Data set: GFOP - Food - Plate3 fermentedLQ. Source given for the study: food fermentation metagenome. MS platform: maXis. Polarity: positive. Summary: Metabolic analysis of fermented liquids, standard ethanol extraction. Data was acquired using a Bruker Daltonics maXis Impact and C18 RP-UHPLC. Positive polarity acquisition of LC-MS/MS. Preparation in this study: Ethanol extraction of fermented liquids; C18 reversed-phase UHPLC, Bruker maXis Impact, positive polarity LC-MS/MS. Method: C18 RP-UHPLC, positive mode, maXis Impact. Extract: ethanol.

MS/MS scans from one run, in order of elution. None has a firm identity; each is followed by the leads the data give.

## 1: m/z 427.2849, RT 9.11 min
177.018 (21, C9H5O4+), 195.029 (11), 229.085 (10, C14H13O3+), 247.097 (100, C14H15O4+), 248.101 (16), 301.140 (4), 303.159 (19, C18H23O4+)
Best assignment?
C27H39O4+; most likely C27H38O4 as [M+H]+. No structure assigned.

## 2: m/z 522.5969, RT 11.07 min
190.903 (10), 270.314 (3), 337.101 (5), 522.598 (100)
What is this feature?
Best ion formula, uncertain: C36H76N+. A better scan would help confirm this.

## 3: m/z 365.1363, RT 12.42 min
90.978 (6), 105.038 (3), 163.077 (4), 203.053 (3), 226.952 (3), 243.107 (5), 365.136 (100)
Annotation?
Best ion formula, uncertain: C20H22NaO5+. A better scan would help confirm this.
